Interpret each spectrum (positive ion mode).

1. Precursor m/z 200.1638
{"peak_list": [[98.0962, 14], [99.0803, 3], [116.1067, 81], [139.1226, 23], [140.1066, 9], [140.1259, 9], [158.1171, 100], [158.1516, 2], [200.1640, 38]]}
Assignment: C11H22NO2+; most likely C11H21NO2 as [M+H]+. No structure assigned. Retention time: 83.5 min.
Fragment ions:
- 98.0962 C6H12N+
- 116.1067 C6H14NO+ (loss of C5H8O)
- 140.1066 C8H14NO+ (loss of C3H8O)
- 158.1171 C8H16NO2+ (loss of C3H6)
- 200.1640 C11H22NO2+ (precursor)

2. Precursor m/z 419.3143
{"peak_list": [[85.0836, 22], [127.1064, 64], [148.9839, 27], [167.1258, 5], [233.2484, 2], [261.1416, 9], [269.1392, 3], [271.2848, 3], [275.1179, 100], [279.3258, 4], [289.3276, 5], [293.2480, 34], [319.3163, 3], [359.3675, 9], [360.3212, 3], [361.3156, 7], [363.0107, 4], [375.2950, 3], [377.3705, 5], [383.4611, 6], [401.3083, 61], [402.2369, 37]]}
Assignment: Tentative composition C26H43O4+. Some main peaks are unassigned, so the spectrum may be mixed. Retention time: 83.6 min.

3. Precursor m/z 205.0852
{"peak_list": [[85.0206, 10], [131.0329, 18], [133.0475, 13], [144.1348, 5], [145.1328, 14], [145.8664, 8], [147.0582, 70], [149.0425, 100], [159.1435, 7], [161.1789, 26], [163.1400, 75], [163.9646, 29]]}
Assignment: Ion formula C12H13O3+; adduct and structure open. A better scan would help confirm this. Some main peaks are unassigned, so the spectrum may be mixed. Retention time: 83.4 min.

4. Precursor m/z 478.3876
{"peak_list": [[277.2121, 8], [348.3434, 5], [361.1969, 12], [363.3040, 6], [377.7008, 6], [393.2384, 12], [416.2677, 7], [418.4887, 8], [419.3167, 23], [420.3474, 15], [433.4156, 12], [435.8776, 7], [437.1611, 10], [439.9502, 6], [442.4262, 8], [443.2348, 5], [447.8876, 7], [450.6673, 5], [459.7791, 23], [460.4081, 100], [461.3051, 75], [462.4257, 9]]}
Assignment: Tentative composition C29H52NO4+. Some main peaks are unassigned, so the spectrum may be mixed. Retention time: 83.8 min.

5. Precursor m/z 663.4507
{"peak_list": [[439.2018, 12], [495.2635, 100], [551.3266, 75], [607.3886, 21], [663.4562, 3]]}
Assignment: [M+H]+ of C42H63O4P; probably Tris(2,4-di-tert-butylphenyl)phosphate, CC(C)(C)c1ccc(OP(=O)(Oc2ccc(C(C)(C)C)cc2C(C)(C)C)Oc2ccc(C(C)(C)C)cc2C(C)(C)C)c(C(C)(C)C)c1 or a near isomer. Class: Organic phosphoric acids and derivatives. Retention time: 84.5 min.
Fragment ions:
- 439.2018 C26H32O4P+
- 495.2635 C30H40O4P+
- 551.3266 C34H48O4P+
- 607.3886 C38H56O4P+ (loss of C4H8)
- 663.4562 C42H64O4P+ (precursor)
Chance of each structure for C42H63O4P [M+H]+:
- Tris(2,4-di-tert-butylphenyl)phosphate, CC(C)(C)c1ccc(OP(=O)(Oc2ccc(C(C)(C)C)cc2C(C)(C)C)Oc2ccc(C(C)(C)C)cc2C(C)(C)C)c(C(C)(C)C)c1: 0.49
- tris(3,5-ditert-butylphenyl) phosphate, CC(C)(C)c1cc(OP(=O)(Oc2cc(C(C)(C)C)cc(C(C)(C)C)c2)Oc2cc(C(C)(C)C)cc(C(C)(C)C)c2)cc(C(C)(C)C)c1: 0.04
- not listed: 0.47

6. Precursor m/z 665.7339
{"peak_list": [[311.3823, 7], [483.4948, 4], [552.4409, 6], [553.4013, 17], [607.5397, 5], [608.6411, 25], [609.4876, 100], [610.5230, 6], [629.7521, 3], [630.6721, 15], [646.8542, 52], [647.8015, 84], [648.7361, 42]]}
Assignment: Likely inorganic or metal-containing ion. Retention time: 83.5 min.

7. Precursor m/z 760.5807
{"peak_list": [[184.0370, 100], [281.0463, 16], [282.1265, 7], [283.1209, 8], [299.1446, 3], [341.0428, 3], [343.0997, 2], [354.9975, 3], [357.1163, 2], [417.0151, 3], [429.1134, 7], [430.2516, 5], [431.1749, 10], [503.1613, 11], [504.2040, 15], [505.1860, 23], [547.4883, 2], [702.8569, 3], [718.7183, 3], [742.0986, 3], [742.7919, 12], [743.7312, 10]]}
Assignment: Tentative composition C42H83NO8P+. Class: Glycerophospholipids. Retention time: 84.4 min.
Fragment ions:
- 184.0370 C4H11NO5P+

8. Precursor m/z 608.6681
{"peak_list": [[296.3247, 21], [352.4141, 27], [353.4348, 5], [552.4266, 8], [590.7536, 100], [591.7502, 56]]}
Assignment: Tentative composition C41H86NO+. A better scan would help confirm this. Retention time: 84.0 min.

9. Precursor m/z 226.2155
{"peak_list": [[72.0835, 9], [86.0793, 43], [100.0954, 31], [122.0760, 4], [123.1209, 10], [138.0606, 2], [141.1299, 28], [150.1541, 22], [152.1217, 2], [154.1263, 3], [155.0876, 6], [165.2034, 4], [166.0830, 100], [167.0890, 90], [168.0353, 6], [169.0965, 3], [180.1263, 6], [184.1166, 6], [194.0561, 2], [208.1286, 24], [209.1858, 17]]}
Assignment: Tentative composition C14H28NO+. This ion alone may not settle the call. Some main peaks are unassigned, so the spectrum may be mixed. Retention time: 84.3 min.

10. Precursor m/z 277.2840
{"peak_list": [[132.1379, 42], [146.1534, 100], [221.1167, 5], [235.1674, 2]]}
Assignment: Low-mass fragments fit 146.1534 C8H20NO+, 132.1379 C7H18NO+. Formula: undetermined. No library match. Retention time: 84.1 min.

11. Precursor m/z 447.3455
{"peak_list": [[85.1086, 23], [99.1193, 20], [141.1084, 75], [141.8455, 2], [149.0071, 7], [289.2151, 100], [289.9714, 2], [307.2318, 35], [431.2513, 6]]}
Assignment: Tentative composition C28H47O4+. Some main peaks are unassigned, so the spectrum may be mixed. Retention time: 83.6 min.

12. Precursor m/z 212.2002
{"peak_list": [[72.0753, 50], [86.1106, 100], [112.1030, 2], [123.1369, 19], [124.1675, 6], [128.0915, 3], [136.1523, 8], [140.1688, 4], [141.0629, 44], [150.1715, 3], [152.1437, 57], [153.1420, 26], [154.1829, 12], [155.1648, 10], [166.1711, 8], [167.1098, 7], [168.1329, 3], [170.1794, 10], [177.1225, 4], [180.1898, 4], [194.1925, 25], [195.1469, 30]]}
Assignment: C13H26NO+; most likely C13H25NO as [M+H]+. No structure assigned. Some main peaks are unassigned, so the spectrum may be mixed. Retention time: 83.5 min.

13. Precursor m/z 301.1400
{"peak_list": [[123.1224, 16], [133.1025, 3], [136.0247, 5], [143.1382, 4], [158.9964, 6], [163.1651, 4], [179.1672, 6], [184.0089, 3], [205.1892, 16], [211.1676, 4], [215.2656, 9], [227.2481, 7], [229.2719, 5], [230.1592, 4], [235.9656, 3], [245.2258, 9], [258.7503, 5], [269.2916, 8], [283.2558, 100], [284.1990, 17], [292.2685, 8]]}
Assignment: Ion formula C16H22NaO4+; adduct and structure open. This ion alone may not settle the call. Retention time: 83.5 min.

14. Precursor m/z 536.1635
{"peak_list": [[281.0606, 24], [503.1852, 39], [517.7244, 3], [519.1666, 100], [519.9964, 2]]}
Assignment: Likely siloxane background ion. A better scan would help confirm this. Retention time: 84.1 min.

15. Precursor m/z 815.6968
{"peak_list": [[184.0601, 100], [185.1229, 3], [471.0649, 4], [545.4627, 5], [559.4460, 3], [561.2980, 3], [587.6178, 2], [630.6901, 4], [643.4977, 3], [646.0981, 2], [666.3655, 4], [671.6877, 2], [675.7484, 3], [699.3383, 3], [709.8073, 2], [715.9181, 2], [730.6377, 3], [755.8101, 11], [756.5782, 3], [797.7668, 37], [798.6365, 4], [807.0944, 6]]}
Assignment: Tentative composition C47H96N2O6P+. Retention time: 84.3 min.

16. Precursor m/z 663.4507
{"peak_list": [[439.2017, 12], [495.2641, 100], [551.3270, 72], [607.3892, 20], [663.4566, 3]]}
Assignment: [M+H]+ of C42H63O4P; probably Tris(2,4-di-tert-butylphenyl)phosphate, CC(C)(C)c1ccc(OP(=O)(Oc2ccc(C(C)(C)C)cc2C(C)(C)C)Oc2ccc(C(C)(C)C)cc2C(C)(C)C)c(C(C)(C)C)c1 or a near isomer. Class: Organic phosphoric acids and derivatives. Retention time: 83.4 min.
Fragment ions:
- 439.2017 C26H32O4P+
- 495.2641 C30H40O4P+
- 551.3270 C34H48O4P+
- 607.3892 C38H56O4P+ (loss of C4H8)
- 663.4566 C42H64O4P+ (precursor)
Chance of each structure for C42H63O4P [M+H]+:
- Tris(2,4-di-tert-butylphenyl)phosphate, CC(C)(C)c1ccc(OP(=O)(Oc2ccc(C(C)(C)C)cc2C(C)(C)C)Oc2ccc(C(C)(C)C)cc2C(C)(C)C)c(C(C)(C)C)c1: 0.49
- tris(3,5-ditert-butylphenyl) phosphate, CC(C)(C)c1cc(OP(=O)(Oc2cc(C(C)(C)C)cc(C(C)(C)C)c2)Oc2cc(C(C)(C)C)cc(C(C)(C)C)c2)cc(C(C)(C)C)c1: 0.04
- not listed: 0.47

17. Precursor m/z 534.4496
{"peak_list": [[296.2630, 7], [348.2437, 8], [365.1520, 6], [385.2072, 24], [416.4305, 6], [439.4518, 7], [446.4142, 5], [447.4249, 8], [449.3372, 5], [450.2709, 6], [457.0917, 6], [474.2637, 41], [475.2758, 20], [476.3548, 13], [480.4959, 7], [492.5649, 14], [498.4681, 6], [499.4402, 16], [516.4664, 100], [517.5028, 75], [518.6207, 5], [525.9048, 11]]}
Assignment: Tentative composition C33H60NO4+. Retention time: 84.5 min.

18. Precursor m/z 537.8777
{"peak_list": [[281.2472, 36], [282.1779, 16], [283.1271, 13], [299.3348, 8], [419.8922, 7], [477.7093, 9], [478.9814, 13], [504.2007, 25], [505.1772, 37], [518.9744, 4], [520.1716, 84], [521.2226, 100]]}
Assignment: Likely inorganic or metal-containing ion. A better scan would help confirm this. Retention time: 83.7 min.

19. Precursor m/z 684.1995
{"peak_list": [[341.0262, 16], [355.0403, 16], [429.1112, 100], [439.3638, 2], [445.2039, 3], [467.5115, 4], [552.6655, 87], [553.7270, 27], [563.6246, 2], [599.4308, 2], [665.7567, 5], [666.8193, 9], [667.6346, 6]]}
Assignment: Likely siloxane background ion. A better scan would help confirm this. Retention time: 84.2 min.

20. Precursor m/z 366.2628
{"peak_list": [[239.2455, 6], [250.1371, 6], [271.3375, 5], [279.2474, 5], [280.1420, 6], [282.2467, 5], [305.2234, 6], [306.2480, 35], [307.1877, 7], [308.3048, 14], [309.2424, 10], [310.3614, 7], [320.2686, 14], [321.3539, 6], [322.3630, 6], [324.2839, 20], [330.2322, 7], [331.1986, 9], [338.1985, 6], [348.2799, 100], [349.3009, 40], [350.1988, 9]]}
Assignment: Tentative composition C21H36NO4+. Some main peaks are unassigned, so the spectrum may be mixed. Retention time: 84.1 min.

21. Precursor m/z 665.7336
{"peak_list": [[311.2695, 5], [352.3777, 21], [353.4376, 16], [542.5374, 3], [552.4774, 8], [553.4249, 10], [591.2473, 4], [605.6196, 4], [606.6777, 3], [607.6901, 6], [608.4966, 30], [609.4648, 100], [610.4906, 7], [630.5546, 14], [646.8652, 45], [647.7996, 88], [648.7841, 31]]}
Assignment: Likely inorganic or metal-containing ion. A better scan would help confirm this. Retention time: 84.6 min.

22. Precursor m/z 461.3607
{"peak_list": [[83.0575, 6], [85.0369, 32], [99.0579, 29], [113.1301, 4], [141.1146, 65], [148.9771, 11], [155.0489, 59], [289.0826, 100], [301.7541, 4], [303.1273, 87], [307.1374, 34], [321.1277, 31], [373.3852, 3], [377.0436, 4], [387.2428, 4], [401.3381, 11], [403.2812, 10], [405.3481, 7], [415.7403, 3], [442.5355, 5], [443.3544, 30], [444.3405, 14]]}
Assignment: Ion formula C29H49O4+; adduct and structure open. A better scan would help confirm this. Some main peaks are unassigned, so the spectrum may be mixed. Retention time: 83.9 min.

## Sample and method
Source: Homo sapiens
Acquired on: LTQ Orbitrap Velos
Material: primary lung fibroblasts
Treatment: icMERS-CoV infection
Method: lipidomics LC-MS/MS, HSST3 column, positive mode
Time: 0 h
Title: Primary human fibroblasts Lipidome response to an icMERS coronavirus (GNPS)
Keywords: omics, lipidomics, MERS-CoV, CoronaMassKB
